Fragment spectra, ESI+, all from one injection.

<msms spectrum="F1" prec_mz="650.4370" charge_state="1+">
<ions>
<p mz="60.0814" intensity="6" ann="C3H10N+"/>
<p mz="71.0735" intensity="3"/>
<p mz="86.0968" intensity="31" ann="C5H12N+"/>
<p mz="87.1000" intensity="1"/>
<p mz="98.9844" intensity="3"/>
<p mz="104.1072" intensity="2"/>
<p mz="124.9997" intensity="20" ann="C2H6O4P+"/>
<p mz="184.0731" intensity="100" ann="C5H15NO4P+"/>
<p mz="185.0767" intensity="5"/>
<p mz="650.4380" intensity="5" ann="C33H65NO9P+ precursor"/>
</ions>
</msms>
Likely the lipid PC 25:1;O (C33H65NO9P, [M]+). (p = 0.70). RT 186 s.

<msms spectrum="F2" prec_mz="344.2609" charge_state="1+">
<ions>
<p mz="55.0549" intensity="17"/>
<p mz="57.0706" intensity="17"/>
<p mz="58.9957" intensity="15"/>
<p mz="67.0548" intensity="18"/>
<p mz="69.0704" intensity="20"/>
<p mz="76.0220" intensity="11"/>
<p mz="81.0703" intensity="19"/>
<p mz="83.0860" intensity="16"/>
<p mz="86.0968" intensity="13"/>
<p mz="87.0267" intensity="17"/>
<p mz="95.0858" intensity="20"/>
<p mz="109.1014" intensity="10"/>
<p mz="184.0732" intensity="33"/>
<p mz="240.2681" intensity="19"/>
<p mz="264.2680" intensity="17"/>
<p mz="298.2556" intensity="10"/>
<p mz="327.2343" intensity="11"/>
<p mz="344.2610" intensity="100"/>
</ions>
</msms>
Mass differences fit NH3 to 327.2343, CH2O2 to 298.2556. Fragments with one fitting formula: 109.1014 C8H13+, 95.0858 C7H11+, 86.0968 C5H12N+, 83.0860 C6H11+, 81.0703 C6H9+, 69.0704 C5H9+, 67.0548 C5H7+, 57.0706 C4H9+, 55.0549 C4H7+. RT 189 s.

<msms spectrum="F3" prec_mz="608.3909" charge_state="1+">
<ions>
<p mz="57.0706" intensity="2"/>
<p mz="60.0814" intensity="7" ann="C3H10N+"/>
<p mz="67.0548" intensity="3"/>
<p mz="71.0735" intensity="4"/>
<p mz="71.0861" intensity="1"/>
<p mz="81.0704" intensity="1"/>
<p mz="86.0968" intensity="36" ann="C5H12N+"/>
<p mz="87.1001" intensity="2"/>
<p mz="95.0858" intensity="1"/>
<p mz="98.9845" intensity="3"/>
<p mz="104.1073" intensity="7" ann="C5H14NO+"/>
<p mz="109.1014" intensity="2"/>
<p mz="124.9998" intensity="22" ann="C2H6O4P+"/>
<p mz="184.0732" intensity="100" ann="C5H15NO4P+"/>
<p mz="185.0768" intensity="5"/>
<p mz="467.3763" intensity="4" ann="C28H51O5+ loss of C2H8NO4P"/>
<p mz="468.3783" intensity="1"/>
<p mz="608.3894" intensity="10" ann="C30H59NO9P+ precursor"/>
</ions>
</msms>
A weak lead: PC 22:1;O, C30H58NO9P, [M+H]+. (p = 0.80). RT 186 s.

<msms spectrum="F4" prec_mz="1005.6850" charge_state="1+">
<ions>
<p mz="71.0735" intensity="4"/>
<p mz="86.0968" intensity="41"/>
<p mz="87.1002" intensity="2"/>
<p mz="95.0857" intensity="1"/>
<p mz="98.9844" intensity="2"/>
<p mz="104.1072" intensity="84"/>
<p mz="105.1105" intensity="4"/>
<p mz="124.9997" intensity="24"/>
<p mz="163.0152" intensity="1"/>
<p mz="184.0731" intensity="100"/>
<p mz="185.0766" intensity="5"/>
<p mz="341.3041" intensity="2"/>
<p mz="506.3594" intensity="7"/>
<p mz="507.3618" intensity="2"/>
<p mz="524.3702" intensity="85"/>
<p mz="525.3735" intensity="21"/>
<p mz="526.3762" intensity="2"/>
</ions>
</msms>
Fragments with one fitting formula: 104.1072 C5H14NO+, 86.0968 C5H12N+. Commonly read as 104.1072 (choline), though other structures fit. RT 182 s.

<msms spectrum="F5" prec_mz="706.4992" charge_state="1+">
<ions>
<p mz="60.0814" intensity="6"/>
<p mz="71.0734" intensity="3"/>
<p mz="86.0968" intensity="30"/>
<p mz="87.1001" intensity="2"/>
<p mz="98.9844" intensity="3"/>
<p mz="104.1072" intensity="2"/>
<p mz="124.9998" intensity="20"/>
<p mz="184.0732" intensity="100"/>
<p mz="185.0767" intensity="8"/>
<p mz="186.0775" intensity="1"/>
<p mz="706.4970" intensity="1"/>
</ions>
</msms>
Fragments with one fitting formula: 86.0968 C5H12N+, 60.0814 C3H10N+. RT 190 s.

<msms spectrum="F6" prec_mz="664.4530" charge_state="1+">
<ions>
<p mz="55.0549" intensity="16" ann="C4H7+"/>
<p mz="60.0814" intensity="6" ann="C3H10N+"/>
<p mz="67.0548" intensity="12" ann="C5H7+"/>
<p mz="69.0704" intensity="20" ann="C5H9+"/>
<p mz="81.0703" intensity="13" ann="C6H9+"/>
<p mz="83.0859" intensity="17" ann="C6H11+"/>
<p mz="86.0968" intensity="33" ann="C5H12N+"/>
<p mz="93.0702" intensity="9" ann="C7H9+"/>
<p mz="95.0858" intensity="10" ann="C7H11+"/>
<p mz="97.1014" intensity="6" ann="C7H13+"/>
<p mz="107.0857" intensity="7" ann="C8H11+"/>
<p mz="121.1012" intensity="6" ann="C9H13+"/>
<p mz="124.9998" intensity="20" ann="C2H6O4P+"/>
<p mz="149.1324" intensity="7" ann="C11H17+"/>
<p mz="184.0731" intensity="100" ann="C5H15NO4P+"/>
<p mz="241.1790" intensity="8" ann="C14H25O3+"/>
<p mz="523.4348" intensity="53" ann="C32H59O5+ loss of C2H8NO4P"/>
<p mz="524.4382" intensity="18"/>
</ions>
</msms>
Ion formula probably C34H67NO9P+. (p = 0.70). RT 189 s.

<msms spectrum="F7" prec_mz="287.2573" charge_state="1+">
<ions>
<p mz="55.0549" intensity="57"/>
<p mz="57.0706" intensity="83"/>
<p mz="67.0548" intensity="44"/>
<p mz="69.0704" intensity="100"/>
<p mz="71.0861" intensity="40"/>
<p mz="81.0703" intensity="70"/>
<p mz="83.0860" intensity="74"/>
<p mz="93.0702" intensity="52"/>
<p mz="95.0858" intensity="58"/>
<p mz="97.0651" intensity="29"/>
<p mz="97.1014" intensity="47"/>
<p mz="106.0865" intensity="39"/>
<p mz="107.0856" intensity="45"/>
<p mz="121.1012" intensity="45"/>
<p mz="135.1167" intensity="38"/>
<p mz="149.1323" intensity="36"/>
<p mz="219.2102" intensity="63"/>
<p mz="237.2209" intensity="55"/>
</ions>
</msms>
Fragments with one fitting formula: 97.1014 C7H13+, 83.0860 C6H11+, 81.0703 C6H9+, 71.0861 C5H11+, 69.0704 C5H9+, 67.0548 C5H7+, 57.0706 C4H9+, 55.0549 C4H7+. RT 189 s.

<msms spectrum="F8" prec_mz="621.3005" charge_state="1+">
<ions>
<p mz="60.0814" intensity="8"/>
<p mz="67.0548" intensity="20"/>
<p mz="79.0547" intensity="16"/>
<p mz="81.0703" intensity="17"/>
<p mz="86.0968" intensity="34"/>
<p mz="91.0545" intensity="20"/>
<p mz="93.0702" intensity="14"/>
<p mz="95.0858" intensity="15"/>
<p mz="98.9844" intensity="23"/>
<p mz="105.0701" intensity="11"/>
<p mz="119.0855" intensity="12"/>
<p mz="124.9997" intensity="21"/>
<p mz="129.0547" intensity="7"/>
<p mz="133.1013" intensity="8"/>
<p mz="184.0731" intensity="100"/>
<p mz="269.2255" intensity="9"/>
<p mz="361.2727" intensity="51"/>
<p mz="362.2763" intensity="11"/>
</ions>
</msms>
Fragments with one fitting formula: 133.1013 C10H13+, 119.0855 C9H11+, 105.0701 C8H9+, 95.0858 C7H11+, 93.0702 C7H9+, 91.0545 C7H7+, 86.0968 C5H12N+, 81.0703 C6H9+, 79.0547 C6H7+, 67.0548 C5H7+, 60.0814 C3H10N+. Commonly read as 91.0545 (benzyl or tropylium), though other structures fit. RT 184 s.

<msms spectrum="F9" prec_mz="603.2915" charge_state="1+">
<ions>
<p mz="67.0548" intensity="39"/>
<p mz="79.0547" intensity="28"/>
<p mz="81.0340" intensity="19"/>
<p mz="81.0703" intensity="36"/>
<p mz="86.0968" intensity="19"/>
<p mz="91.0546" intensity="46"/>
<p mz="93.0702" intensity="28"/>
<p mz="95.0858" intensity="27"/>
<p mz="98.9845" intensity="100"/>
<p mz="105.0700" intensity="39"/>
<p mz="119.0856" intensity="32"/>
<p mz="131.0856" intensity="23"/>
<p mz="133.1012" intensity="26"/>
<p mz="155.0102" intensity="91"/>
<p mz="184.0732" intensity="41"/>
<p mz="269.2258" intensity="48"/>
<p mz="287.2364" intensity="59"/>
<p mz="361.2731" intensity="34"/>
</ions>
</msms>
Fragments with one fitting formula: 133.1012 C10H13+, 131.0856 C10H11+, 119.0856 C9H11+, 105.0700 C8H9+, 95.0858 C7H11+, 93.0702 C7H9+, 91.0546 C7H7+, 86.0968 C5H12N+, 81.0703 C6H9+, 81.0340 C5H5O+, 79.0547 C6H7+, 67.0548 C5H7+. Commonly read as 91.0546 (benzyl or tropylium), though other structures fit. RT 185 s.

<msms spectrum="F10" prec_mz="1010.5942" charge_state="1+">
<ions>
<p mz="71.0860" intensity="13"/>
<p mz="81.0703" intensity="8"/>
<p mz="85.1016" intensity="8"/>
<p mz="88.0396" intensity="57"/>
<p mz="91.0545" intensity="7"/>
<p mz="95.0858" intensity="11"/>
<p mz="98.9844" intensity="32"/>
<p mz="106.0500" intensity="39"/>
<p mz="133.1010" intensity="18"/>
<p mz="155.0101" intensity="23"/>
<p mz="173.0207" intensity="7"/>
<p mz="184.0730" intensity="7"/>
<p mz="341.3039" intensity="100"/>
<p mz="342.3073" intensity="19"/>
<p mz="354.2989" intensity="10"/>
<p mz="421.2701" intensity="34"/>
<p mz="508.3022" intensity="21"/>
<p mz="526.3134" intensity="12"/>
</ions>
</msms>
Fragments with one fitting formula: 133.1010 C10H13+, 106.0500 C3H8NO3+, 95.0858 C7H11+, 91.0545 C7H7+, 88.0396 C3H6NO2+, 85.1016 C6H13+, 81.0703 C6H9+, 71.0860 C5H11+. RT 192 s.

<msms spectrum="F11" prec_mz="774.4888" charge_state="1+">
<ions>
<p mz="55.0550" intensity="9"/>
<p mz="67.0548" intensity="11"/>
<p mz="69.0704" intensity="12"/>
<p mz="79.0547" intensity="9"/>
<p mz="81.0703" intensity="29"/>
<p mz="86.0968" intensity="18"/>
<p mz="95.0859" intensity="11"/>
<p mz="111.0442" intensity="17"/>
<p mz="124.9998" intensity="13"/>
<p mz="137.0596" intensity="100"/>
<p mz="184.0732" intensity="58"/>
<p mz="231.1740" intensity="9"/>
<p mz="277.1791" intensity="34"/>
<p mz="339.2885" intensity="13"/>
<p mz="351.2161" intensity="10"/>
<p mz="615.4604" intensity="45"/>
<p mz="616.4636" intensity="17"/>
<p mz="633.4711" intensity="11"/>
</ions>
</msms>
Mass differences fit C2H8NO4P to 633.4711. Fragments with one fitting formula: 95.0859 C7H11+, 86.0968 C5H12N+, 81.0703 C6H9+, 79.0547 C6H7+, 69.0704 C5H9+, 67.0548 C5H7+, 55.0550 C4H7+. RT 192 s.

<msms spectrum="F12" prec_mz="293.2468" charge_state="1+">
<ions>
<p mz="55.0549" intensity="9" ann="C4H7+"/>
<p mz="67.0548" intensity="94" ann="C5H7+"/>
<p mz="69.0704" intensity="11" ann="C5H9+"/>
<p mz="79.0547" intensity="14" ann="C6H7+"/>
<p mz="81.0703" intensity="100" ann="C6H9+"/>
<p mz="83.0860" intensity="8" ann="C6H11+"/>
<p mz="93.0702" intensity="16" ann="C7H9+"/>
<p mz="95.0858" intensity="86" ann="C7H11+ loss of C12H22O2"/>
<p mz="107.0856" intensity="10" ann="C8H11+ loss of C11H22O2"/>
<p mz="109.1013" intensity="34" ann="C8H13+ loss of C11H20O2"/>
<p mz="121.1012" intensity="10" ann="C9H13+ loss of C10H20O2"/>
<p mz="123.1169" intensity="17" ann="C9H15+ loss of C10H18O2"/>
<p mz="135.1170" intensity="8" ann="C10H15+ loss of C9H18O2"/>
<p mz="137.1322" intensity="10" ann="C10H17+ loss of C9H16O2"/>
<p mz="173.1321" intensity="6"/>
<p mz="243.2096" intensity="9" ann="C18H27+ loss of CH6O2"/>
<p mz="261.2208" intensity="10" ann="C18H29O+ loss of CH4O"/>
<p mz="293.2477" intensity="24" ann="C19H33O2+ precursor"/>
</ions>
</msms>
A weak lead: FA 18:3 methyl ester, C19H32O2, [M+H]+. (p = 0.84). RT 190 s.

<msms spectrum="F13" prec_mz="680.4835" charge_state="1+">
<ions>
<p mz="60.0814" intensity="6" ann="C3H10N+"/>
<p mz="71.0735" intensity="3"/>
<p mz="86.0968" intensity="29" ann="C5H12N+"/>
<p mz="87.1001" intensity="2"/>
<p mz="98.9844" intensity="3"/>
<p mz="104.1072" intensity="2"/>
<p mz="124.9998" intensity="20" ann="C2H6O4P+"/>
<p mz="184.0731" intensity="100" ann="C5H15NO4P+"/>
<p mz="185.0767" intensity="6"/>
<p mz="680.4847" intensity="3" ann="C35H71NO9P+ precursor"/>
</ions>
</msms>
Ion formula probably C35H71NO9P+. Class: Glycerophospholipids. (p = 0.68). RT 188 s.

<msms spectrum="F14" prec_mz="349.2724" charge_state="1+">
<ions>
<p mz="55.0550" intensity="4" ann="C4H7+"/>
<p mz="57.0706" intensity="3" ann="C4H9+"/>
<p mz="67.0548" intensity="4" ann="C5H7+"/>
<p mz="69.0704" intensity="7" ann="C5H9+"/>
<p mz="79.0547" intensity="3" ann="C6H7+"/>
<p mz="81.0703" intensity="8" ann="C6H9+"/>
<p mz="93.0702" intensity="4" ann="C7H9+"/>
<p mz="95.0858" intensity="6" ann="C7H11+"/>
<p mz="107.0857" intensity="4" ann="C8H11+"/>
<p mz="109.0649" intensity="15" ann="C7H9O+"/>
<p mz="121.1012" intensity="3" ann="C9H13+"/>
<p mz="123.0804" intensity="47" ann="C8H11O+"/>
<p mz="124.0838" intensity="4"/>
<p mz="135.0803" intensity="4" ann="C9H11O+"/>
<p mz="179.1428" intensity="66" ann="C12H19O+ loss of C10H18O2"/>
<p mz="180.1463" intensity="7"/>
<p mz="293.2105" intensity="9" ann="C18H29O3+ loss of C4H8"/>
<p mz="349.2727" intensity="100" ann="C22H37O3+ precursor"/>
</ions>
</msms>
Tentatively 12,15-Epoxy-13,14-dimethyleicosa-10,12,14-trienoic acid, CCCCCc1oc(C=CCCCCCCCCC(=O)O)c(C)c1C or a related isomer (C22H36O3, [M+H]+). Class: Fatty Acyls. (p = 0.55). RT 186 s.
Candidates for C22H36O3 [M+H]+, with the chance of each: 55% 12,15-Epoxy-13,14-dimethyleicosa-10,12,14-trienoic acid, CCCCCc1oc(C=CCCCCCCCCC(=O)O)c(C)c1C; 45% something else

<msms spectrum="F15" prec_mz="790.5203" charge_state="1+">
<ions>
<p mz="60.0814" intensity="7" ann="C3H10N+"/>
<p mz="71.0734" intensity="3"/>
<p mz="86.0968" intensity="32" ann="C5H12N+"/>
<p mz="87.1000" intensity="2"/>
<p mz="98.9844" intensity="3"/>
<p mz="104.1073" intensity="2"/>
<p mz="124.9998" intensity="22" ann="C2H6O4P+"/>
<p mz="184.0731" intensity="100" ann="C5H15NO4P+"/>
<p mz="185.0767" intensity="7"/>
<p mz="186.0775" intensity="2"/>
<p mz="790.5184" intensity="2" ann="C41H77NO11P+ precursor"/>
</ions>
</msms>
Ion formula probably C41H77NO11P+. (p = 0.76). RT 191 s.
Candidates for C41H77NO11P [M+H]+, with the chance of each: 10% CCCCCCCCCCCCCCC(=O)OCC(COP(=O)(O)OCC[N+](C)(C)C)OC(=O)CC=CCC1C(O)CC(O)C1C=CC(O)CCCCC; 8% CCCCCCCCCCCCCCC(=O)OC(COC(=O)CC=CCC1C(O)CC(O)C1C=CC(O)CCCCC)COP(=O)(O)OCC[N+](C)(C)C; 5% CCCCCCCCCCCCCCCC(=O)OCC(COP(=O)(O)OCC[N+](C)(C)C)OC(=O)CCCCCCCC(C=CC=O)OC1CCCCO1; 77% something else

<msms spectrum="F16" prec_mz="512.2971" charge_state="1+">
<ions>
<p mz="57.0706" intensity="22" ann="C4H9+"/>
<p mz="60.0814" intensity="15" ann="C3H10N+"/>
<p mz="71.0861" intensity="15" ann="C5H11+"/>
<p mz="72.0813" intensity="39" ann="C4H10N+"/>
<p mz="86.0968" intensity="34" ann="C5H12N+"/>
<p mz="88.0397" intensity="43" ann="C3H6NO2+"/>
<p mz="89.0600" intensity="10" ann="C4H9O2+"/>
<p mz="95.0858" intensity="10" ann="C7H11+"/>
<p mz="98.9845" intensity="23" ann="H4O4P+"/>
<p mz="104.1072" intensity="100" ann="C5H14NO+"/>
<p mz="106.0501" intensity="19" ann="C3H8NO3+"/>
<p mz="124.9998" intensity="21" ann="C2H6O4P+"/>
<p mz="155.0102" intensity="14" ann="C3H8O5P+"/>
<p mz="184.0731" intensity="42" ann="C5H15NO4P+"/>
<p mz="327.2885" intensity="52" ann="C20H39O3+ loss of C3H8NO6P"/>
<p mz="328.2920" intensity="10"/>
<p mz="407.2545" intensity="13" ann="C20H40O6P+ loss of C3H7NO3"/>
<p mz="510.4003" intensity="14"/>
</ions>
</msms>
A weak lead: LPS 17:0, C23H46NO9P, [M+H]+. (p = 0.60). RT 186 s.

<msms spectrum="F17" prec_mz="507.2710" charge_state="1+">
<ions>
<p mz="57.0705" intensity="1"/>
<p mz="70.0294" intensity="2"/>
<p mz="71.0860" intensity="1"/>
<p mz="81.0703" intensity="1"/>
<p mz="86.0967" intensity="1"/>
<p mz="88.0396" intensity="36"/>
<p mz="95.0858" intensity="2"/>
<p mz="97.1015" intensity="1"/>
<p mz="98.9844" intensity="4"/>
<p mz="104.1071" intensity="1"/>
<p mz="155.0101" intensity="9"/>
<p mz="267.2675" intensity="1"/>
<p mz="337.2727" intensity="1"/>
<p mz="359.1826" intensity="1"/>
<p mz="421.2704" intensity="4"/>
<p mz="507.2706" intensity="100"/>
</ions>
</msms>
Ion formula probably C29H40NaO6+. Another ion of the same compound would help confirm this. RT 192 s.

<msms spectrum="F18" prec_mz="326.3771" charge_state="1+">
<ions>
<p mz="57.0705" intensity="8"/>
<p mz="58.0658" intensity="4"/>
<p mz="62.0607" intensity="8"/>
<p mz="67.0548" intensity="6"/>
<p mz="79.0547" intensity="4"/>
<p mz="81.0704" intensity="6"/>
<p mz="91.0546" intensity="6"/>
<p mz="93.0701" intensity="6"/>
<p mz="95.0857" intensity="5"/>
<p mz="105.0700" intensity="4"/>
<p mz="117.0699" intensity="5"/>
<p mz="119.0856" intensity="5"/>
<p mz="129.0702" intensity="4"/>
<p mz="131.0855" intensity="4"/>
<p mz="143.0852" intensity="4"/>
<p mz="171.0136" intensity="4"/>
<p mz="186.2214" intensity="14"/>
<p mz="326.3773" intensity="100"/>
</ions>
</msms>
The ion is C22H48N+. This scan alone may not settle the call. RT 186 s.

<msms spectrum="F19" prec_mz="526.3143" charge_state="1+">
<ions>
<p mz="57.0706" intensity="7" ann="C4H9+"/>
<p mz="60.0814" intensity="15" ann="C3H10N+"/>
<p mz="71.0736" intensity="6"/>
<p mz="71.0861" intensity="5" ann="C5H11+"/>
<p mz="86.0968" intensity="44" ann="C5H12N+"/>
<p mz="87.1002" intensity="4"/>
<p mz="88.0397" intensity="9" ann="C3H6NO2+"/>
<p mz="95.0859" intensity="4"/>
<p mz="98.9844" intensity="9" ann="H4O4P+"/>
<p mz="104.1072" intensity="100" ann="C5H14NO+"/>
<p mz="105.1106" intensity="8"/>
<p mz="106.0500" intensity="5" ann="C3H8NO3+"/>
<p mz="124.9997" intensity="27" ann="C2H6O4P+"/>
<p mz="184.0731" intensity="91" ann="C5H15NO4P+"/>
<p mz="185.0765" intensity="8"/>
<p mz="341.3039" intensity="16" ann="C21H41O3+ loss of C3H8NO6P"/>
<p mz="506.3578" intensity="8"/>
<p mz="524.3704" intensity="28"/>
</ions>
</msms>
A weak lead: LPS 18:0, C24H48NO9P, [M+H]+. (p = 0.60). RT 189 s.

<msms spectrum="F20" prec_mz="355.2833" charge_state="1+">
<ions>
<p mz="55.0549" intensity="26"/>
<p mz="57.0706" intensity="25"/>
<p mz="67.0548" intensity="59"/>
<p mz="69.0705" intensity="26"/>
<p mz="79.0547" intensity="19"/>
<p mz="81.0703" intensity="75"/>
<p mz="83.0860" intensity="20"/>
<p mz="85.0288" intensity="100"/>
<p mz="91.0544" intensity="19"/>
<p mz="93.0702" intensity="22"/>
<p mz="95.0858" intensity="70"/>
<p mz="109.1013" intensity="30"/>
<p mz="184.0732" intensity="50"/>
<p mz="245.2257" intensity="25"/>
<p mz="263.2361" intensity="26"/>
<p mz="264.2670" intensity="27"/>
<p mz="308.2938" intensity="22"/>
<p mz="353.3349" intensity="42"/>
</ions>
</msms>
Fragments with one fitting formula: 109.1013 C8H13+, 95.0858 C7H11+, 93.0702 C7H9+, 91.0544 C7H7+, 85.0288 C4H5O2+, 83.0860 C6H11+, 81.0703 C6H9+, 79.0547 C6H7+, 69.0705 C5H9+, 67.0548 C5H7+, 57.0706 C4H9+, 55.0549 C4H7+. Commonly read as 91.0544 (benzyl or tropylium), though other structures fit. RT 191 s.

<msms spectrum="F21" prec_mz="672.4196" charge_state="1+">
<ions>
<p mz="57.0706" intensity="11" ann="C4H9+"/>
<p mz="60.0814" intensity="6" ann="C3H10N+"/>
<p mz="67.0548" intensity="24" ann="C5H7+"/>
<p mz="71.0735" intensity="12"/>
<p mz="71.0861" intensity="7" ann="C5H11+"/>
<p mz="81.0703" intensity="9" ann="C6H9+"/>
<p mz="86.0968" intensity="82" ann="C5H12N+"/>
<p mz="95.0859" intensity="7" ann="C7H11+"/>
<p mz="98.9842" intensity="4"/>
<p mz="109.1013" intensity="16" ann="C8H13+"/>
<p mz="124.9998" intensity="22"/>
<p mz="146.9816" intensity="38" ann="C2H5NaO4P+"/>
<p mz="184.0731" intensity="100"/>
<p mz="489.3545" intensity="32" ann="C28H50NaO5+ loss of C5H14NO4P"/>
<p mz="490.3591" intensity="8"/>
<p mz="613.3463" intensity="55" ann="C30H55NaO9P+ loss of C3H9N"/>
<p mz="614.3486" intensity="18"/>
<p mz="672.4196" intensity="26" ann="C33H64NNaO9P+ precursor"/>
</ions>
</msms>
Ion formula probably C33H64NNaO9P+. (p = 0.63). RT 188 s.

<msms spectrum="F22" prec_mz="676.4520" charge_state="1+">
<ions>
<p mz="60.0814" intensity="6" ann="C3H10N+"/>
<p mz="71.0735" intensity="3"/>
<p mz="86.0968" intensity="32" ann="C5H12N+"/>
<p mz="87.1001" intensity="1"/>
<p mz="98.9844" intensity="3"/>
<p mz="104.1072" intensity="2"/>
<p mz="124.9998" intensity="21" ann="C2H6O4P+"/>
<p mz="184.0731" intensity="100" ann="C5H15NO4P+"/>
<p mz="185.0767" intensity="5"/>
<p mz="676.4529" intensity="3" ann="C35H67NO9P+ precursor"/>
</ions>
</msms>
Ion formula probably C35H67NO9P+. RT 188 s.

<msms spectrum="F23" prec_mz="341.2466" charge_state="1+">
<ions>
<p mz="55.0549" intensity="21" ann="C4H7+"/>
<p mz="57.0342" intensity="20" ann="C3H5O+"/>
<p mz="57.0705" intensity="100" ann="C4H9+"/>
<p mz="67.0548" intensity="27" ann="C5H7+"/>
<p mz="69.0704" intensity="23" ann="C5H9+"/>
<p mz="71.0860" intensity="58" ann="C5H11+"/>
<p mz="76.0398" intensity="25"/>
<p mz="81.0703" intensity="33" ann="C6H9+"/>
<p mz="83.0859" intensity="20" ann="C6H11+"/>
<p mz="85.1015" intensity="32" ann="C6H13+"/>
<p mz="91.0545" intensity="8" ann="C7H7+"/>
<p mz="93.0701" intensity="9" ann="C7H9+"/>
<p mz="95.0858" intensity="41" ann="C7H11+"/>
<p mz="97.1014" intensity="16" ann="C7H13+"/>
<p mz="109.1013" intensity="17" ann="C8H13+"/>
<p mz="184.0730" intensity="15"/>
<p mz="264.2680" intensity="10"/>
<p mz="341.2425" intensity="13"/>
</ions>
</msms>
Ion formula probably C23H33O2+. (p = 0.57). RT 191 s.

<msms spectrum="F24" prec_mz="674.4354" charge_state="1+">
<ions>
<p mz="60.0814" intensity="6" ann="C3H10N+"/>
<p mz="71.0735" intensity="3"/>
<p mz="86.0968" intensity="29" ann="C5H12N+"/>
<p mz="87.1000" intensity="1"/>
<p mz="98.9844" intensity="3"/>
<p mz="104.1072" intensity="2"/>
<p mz="124.9998" intensity="21" ann="C2H6O4P+"/>
<p mz="184.0731" intensity="100" ann="C5H15NO4P+"/>
<p mz="185.0766" intensity="4"/>
<p mz="674.4374" intensity="3" ann="C35H65NO9P+ precursor"/>
</ions>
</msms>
Ion formula probably C35H65NO9P+. Class: Glycerophospholipids. (p = 0.90). RT 184 s.

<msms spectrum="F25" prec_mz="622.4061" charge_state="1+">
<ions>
<p mz="60.0815" intensity="6" ann="C3H10N+"/>
<p mz="67.0548" intensity="5" ann="C5H7+"/>
<p mz="71.0734" intensity="3"/>
<p mz="79.0547" intensity="4"/>
<p mz="81.0703" intensity="4"/>
<p mz="86.0968" intensity="33" ann="C5H12N+"/>
<p mz="91.0546" intensity="5" ann="C7H7+"/>
<p mz="93.0702" intensity="4"/>
<p mz="95.0859" intensity="4"/>
<p mz="98.9844" intensity="8" ann="H4O4P+"/>
<p mz="105.0702" intensity="3"/>
<p mz="124.9998" intensity="23" ann="C2H6O4P+"/>
<p mz="184.0732" intensity="100" ann="C5H15NO4P+"/>
<p mz="185.0770" intensity="5"/>
<p mz="269.2256" intensity="3"/>
<p mz="361.2729" intensity="12"/>
<p mz="362.2763" intensity="3"/>
<p mz="622.4060" intensity="9" ann="C31H61NO9P+ precursor"/>
</ions>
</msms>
Likely the lipid PC 23:1;O (C31H60NO9P, [M+H]+). (p = 0.79). RT 187 s.

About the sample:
Species: Mus musculus
Instrument: Q Exactive Plus
This injection: health: acute Chagas disease; time: 17 days after infection; treatment: infected, vehicle (water); strain: C3H/HeJ; material: liver; method: C8 column, positive mode, Q Exactive Plus
Data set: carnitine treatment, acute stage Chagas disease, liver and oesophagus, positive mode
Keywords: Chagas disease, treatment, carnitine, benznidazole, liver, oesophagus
